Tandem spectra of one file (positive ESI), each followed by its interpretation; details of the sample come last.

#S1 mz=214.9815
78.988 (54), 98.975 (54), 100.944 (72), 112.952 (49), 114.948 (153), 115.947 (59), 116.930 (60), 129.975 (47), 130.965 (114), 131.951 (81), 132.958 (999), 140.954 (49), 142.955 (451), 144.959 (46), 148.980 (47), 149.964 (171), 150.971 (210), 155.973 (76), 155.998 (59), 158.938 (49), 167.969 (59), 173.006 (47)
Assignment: Likely inorganic or metal-containing ion. Estimated probability 0.80. RT = 0.1 min

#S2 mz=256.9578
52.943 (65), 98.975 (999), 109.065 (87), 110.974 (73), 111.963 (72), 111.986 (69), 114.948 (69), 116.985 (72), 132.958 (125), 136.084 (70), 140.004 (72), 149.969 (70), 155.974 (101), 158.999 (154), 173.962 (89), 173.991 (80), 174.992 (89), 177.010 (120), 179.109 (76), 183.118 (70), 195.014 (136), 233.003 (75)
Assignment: Likely inorganic or metal-containing ion. A better scan would help confirm this. Estimated probability 0.71. RT = 0.2 min

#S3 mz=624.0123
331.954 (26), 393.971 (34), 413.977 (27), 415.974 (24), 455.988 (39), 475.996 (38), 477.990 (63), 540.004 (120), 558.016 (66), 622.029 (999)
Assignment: Likely inorganic or metal-containing ion. A better scan would help confirm this. Estimated probability 0.78. RT = 1.1 min

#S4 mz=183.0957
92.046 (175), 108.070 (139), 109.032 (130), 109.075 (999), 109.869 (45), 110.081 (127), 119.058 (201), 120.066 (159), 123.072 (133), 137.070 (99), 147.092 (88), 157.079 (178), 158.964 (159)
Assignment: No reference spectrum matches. Candidate ion formulas, none certain: C9H15N2S+ (score 0.09, explains 40%). RT = 1.3 min

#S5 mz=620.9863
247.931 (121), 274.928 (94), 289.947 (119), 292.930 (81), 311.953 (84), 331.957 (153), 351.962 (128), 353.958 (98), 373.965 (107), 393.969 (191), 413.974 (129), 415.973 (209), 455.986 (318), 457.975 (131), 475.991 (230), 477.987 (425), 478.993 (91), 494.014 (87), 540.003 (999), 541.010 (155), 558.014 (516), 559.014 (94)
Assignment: Likely inorganic or metal-containing ion. Estimated probability 0.80. RT = 1.4 min

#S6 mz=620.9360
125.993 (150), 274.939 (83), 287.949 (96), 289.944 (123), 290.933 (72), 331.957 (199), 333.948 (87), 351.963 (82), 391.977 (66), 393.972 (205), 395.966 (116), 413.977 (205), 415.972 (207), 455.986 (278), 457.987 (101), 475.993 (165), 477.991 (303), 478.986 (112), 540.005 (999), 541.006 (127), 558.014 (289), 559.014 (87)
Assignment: Likely inorganic or metal-containing ion. Estimated probability 0.80. RT = 1.5 min

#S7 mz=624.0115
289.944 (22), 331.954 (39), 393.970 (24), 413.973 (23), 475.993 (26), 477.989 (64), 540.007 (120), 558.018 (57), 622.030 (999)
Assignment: Likely inorganic or metal-containing ion. Estimated probability 0.80. RT = 2.3 min

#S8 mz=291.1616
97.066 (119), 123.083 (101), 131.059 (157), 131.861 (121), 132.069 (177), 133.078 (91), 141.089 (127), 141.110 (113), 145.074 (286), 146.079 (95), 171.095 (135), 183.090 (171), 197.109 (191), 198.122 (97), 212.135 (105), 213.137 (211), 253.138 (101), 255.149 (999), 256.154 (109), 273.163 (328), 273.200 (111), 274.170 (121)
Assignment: Tentative composition C18H19N4+. A better scan would help confirm this. Some main peaks are unassigned, so the spectrum may be mixed. RT = 2.6 min

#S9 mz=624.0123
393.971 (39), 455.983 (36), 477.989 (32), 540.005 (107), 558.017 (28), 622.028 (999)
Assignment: Likely inorganic or metal-containing ion. Estimated probability 0.80. RT = 3.3 min

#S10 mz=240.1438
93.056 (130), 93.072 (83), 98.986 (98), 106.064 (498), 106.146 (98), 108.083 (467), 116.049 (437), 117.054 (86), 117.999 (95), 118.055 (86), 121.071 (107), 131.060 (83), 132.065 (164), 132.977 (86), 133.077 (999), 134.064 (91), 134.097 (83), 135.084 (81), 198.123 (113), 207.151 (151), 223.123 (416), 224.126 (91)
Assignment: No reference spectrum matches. No confident formula. By mass alone: 93.072 C7H9+. RT = 3.4 min

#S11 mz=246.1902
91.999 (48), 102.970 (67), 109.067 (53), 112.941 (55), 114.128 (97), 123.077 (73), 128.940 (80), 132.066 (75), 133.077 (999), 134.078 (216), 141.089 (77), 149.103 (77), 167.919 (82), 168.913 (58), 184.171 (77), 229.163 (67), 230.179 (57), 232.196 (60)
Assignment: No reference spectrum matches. No confident formula. By mass alone: 114.128 C7H16N+. RT = 3.7 min

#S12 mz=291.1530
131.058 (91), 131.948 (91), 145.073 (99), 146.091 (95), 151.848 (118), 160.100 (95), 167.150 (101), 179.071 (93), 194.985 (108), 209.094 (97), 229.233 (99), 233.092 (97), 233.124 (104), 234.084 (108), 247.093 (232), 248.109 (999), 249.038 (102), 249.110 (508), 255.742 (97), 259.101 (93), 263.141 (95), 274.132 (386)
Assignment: Likely metal adduct ion. A better scan would help confirm this. Estimated probability 0.55. RT = 3.9 min

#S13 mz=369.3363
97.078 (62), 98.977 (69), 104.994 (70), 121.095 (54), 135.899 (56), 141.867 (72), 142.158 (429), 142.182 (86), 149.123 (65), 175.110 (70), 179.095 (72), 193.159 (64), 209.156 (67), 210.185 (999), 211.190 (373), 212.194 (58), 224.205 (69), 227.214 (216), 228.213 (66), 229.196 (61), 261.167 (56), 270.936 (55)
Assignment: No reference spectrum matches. No confident formula. By mass alone: 142.158 C9H20N+, 97.078 C5H9N2+. RT = 5.4 min

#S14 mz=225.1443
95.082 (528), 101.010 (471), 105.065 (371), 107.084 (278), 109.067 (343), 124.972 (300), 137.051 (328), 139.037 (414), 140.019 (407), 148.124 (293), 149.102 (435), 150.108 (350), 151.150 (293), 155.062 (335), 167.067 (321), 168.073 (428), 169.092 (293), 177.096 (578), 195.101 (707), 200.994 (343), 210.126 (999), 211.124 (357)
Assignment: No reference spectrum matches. No confident formula. By mass alone: 151.150 C11H19+. RT = 5.5 min

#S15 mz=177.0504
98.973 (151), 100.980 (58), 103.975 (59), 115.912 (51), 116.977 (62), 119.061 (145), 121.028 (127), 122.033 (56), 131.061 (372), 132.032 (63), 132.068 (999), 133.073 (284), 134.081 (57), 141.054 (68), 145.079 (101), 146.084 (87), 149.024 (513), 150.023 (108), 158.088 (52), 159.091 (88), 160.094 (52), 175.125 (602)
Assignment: Tentative composition C8H10NaO3+. A better scan would help confirm this. Some main peaks are unassigned, so the spectrum may be mixed. RT = 5.8 min

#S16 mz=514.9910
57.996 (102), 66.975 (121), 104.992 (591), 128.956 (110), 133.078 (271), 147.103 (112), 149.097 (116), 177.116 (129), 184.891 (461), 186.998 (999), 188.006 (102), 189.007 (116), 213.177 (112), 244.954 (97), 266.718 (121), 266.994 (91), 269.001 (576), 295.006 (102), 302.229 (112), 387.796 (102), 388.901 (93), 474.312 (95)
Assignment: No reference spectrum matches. No confident formula. RT = 9.5 min

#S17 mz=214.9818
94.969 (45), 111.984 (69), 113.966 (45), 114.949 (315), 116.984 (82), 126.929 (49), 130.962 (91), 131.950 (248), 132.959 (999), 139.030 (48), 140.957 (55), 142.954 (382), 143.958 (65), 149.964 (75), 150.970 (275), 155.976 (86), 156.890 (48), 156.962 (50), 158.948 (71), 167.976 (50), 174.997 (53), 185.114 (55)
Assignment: Likely inorganic or metal-containing ion. Estimated probability 0.80. RT = 10.9 min

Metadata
Acquired on: impact
Preparation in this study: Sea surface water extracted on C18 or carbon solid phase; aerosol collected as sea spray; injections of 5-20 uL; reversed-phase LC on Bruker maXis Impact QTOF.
Study design: Marine sea surface water and sea spray aerosol samples were collected over a period of weeks in a mesocosm-type study (CAICE). Surface water was extracted on C18 or carbon (CARB) solid-phase filters and compared with aerosol samples by LC-MS.
Extract: carbon solid-phase filter
Method: injection 20 uL
Material: sea surface water
Data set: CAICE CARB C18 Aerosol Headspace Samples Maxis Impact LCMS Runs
